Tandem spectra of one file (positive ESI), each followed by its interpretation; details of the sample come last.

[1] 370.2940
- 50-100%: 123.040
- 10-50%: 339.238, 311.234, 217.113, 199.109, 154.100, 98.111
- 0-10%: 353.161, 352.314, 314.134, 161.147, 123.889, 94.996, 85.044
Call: Tentative composition C21H40NO4+. Much of the strong signal is not assigned to this ion. Retention time: 313 s.

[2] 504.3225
- 50-100%: 431.234 [C25H36O4P+ (C4H11N lost)], 375.172 [C21H28O4P+]
- 10-50%: 487.297 [C29H44O4P+ (NH3 lost)]
- 0-10%: 448.173, 447.168, 319.109 [C17H20O4P+], 217.098
Call: Tentative composition C29H47NO4P+. Confidence 0.59. Retention time: 318 s.
Chance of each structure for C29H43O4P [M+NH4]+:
CC(C)(C)c1cc2c(c(C(C)(C)C)c1)OP(=O)(O)Oc1c(cc(C(C)(C)C)cc1C(C)(C)C)C2 47%
not listed 53%

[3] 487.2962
- 50-100%: 375.172 [C21H28O4P+]
- 10-50%: 431.234 [C25H36O4P+ (C4H8 lost)], 319.109 [C17H20O4P+]
- 0-10%: 371.164, 263.046
Call: Tentatively CC(C)(C)c1cc2c(c(C(C)(C)C)c1)OP(=O)(O)Oc1c(cc(C(C)(C)C)cc1C(C)(C)C)C2 (C29H43O4P, [M+H]+). Likely class: Organic phosphoric acids and derivatives. Confidence 0.53. Retention time: 327 s.
Chance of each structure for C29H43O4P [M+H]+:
CC(C)(C)c1cc2c(c(C(C)(C)C)c1)OP(=O)(O)Oc1c(cc(C(C)(C)C)cc1C(C)(C)C)C2 53%
CC(C)(C)c1ccc2c(C(C)(C)C)c1Cc1c(C(C)(C)C)ccc(c1C(C)(C)C)OP(=O)(O)O2 4%
COP1(=O)Oc2c(cc(C(C)(C)C)cc2C(C)(C)C)-c2cc(C(C)(C)C)cc(C(C)(C)C)c2O1 4%
CC(C)(C)c1cc2c(c(C(C)(C)C)c1)Cc1c(cc(C(C)(C)C)cc1C(C)(C)C)OP(=O)(O)O2 4%
not listed 35%

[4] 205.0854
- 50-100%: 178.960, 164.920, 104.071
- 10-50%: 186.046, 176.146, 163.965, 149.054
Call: Tentative composition C12H13O3+. This scan alone may not settle the call. Retention time: 333 s.

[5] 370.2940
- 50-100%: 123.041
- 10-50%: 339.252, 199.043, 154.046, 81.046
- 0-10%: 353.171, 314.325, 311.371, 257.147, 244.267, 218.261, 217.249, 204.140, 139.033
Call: The ion is C21H40NO4+. This scan alone may not settle the call. Much of the strong signal is not assigned to this ion. Retention time: 336 s.

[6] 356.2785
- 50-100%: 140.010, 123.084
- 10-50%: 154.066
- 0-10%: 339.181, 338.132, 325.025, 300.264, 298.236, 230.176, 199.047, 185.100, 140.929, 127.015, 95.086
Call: Tentative composition C20H38NO4+. This scan alone may not settle the call. Retention time: 344 s.

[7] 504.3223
- 50-100%: 431.234 [C25H36O4P+ (C4H11N lost)], 375.172 [C21H28O4P+]
- 10-50%: 487.297 [C29H44O4P+ (NH3 lost)]
- 0-10%: 319.109 [C17H20O4P+]
Call: Tentative composition C29H47NO4P+. Confidence 0.59. Retention time: 349 s.
Chance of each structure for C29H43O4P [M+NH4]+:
CC(C)(C)c1cc2c(c(C(C)(C)C)c1)OP(=O)(O)Oc1c(cc(C(C)(C)C)cc1C(C)(C)C)C2 47%
not listed 53%

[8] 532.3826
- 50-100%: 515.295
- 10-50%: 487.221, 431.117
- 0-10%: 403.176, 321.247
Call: The ion is C28H54NO8+. This scan alone may not settle the call. Much of the strong signal is not assigned to this ion. Retention time: 359 s.

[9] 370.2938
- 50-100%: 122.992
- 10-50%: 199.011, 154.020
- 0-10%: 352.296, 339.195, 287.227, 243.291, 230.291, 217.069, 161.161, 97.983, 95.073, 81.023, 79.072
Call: Tentative composition C21H40NO4+. This scan alone may not settle the call. Much of the strong signal is not assigned to this ion. Retention time: 363 s.

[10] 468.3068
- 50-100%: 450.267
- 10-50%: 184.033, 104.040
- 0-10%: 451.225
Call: The ion is C22H47NO7P+. This scan alone may not settle the call. Much of the strong signal is not assigned to this ion. Retention time: 367 s.

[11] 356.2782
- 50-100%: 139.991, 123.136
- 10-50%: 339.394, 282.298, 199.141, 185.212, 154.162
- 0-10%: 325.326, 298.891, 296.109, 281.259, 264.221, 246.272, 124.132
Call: The ion is C20H38NO4+. This scan alone may not settle the call. Much of the strong signal is not assigned to this ion. Retention time: 370 s.

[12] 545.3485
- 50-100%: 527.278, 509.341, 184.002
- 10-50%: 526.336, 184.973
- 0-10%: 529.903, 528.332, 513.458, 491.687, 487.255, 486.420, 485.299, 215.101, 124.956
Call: Tentative composition C31H50N2O4P+. This ion alone may not settle the call. Retention time: 378 s.

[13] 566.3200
- 50-100%: 507.247 [C25H41NaO7P+ (C3H9N lost)], 146.982 [C2H5NaO4P+]
- 10-50%: 566.321 [C28H50NNaO7P+ precursor], 383.255, 361.273 [C23H37O3+]
- 0-10%: 203.179, 104.107
Call: Likely the lipid LPC 20:4 (C28H50NO7P, [M+Na]+). Confidence 0.85. Retention time: 386 s.

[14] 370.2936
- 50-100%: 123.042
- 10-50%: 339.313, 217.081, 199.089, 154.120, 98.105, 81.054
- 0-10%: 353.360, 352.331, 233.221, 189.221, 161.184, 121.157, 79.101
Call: Tentative composition C21H40NO4+. This scan alone may not settle the call. Much of the strong signal is not assigned to this ion. Retention time: 390 s.

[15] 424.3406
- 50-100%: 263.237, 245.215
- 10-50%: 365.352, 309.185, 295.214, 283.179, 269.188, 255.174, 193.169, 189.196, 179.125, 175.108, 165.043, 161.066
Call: Tentative composition C25H46NO4+. This scan alone may not settle the call. Retention time: 392 s.

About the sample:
Organism or sample type: Homo sapiens
Acquired on: LTQ Velos ETD
Clinical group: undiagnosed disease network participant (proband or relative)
Material: blood plasma
Method: LC-MS/MS lipidomics, positive mode
Data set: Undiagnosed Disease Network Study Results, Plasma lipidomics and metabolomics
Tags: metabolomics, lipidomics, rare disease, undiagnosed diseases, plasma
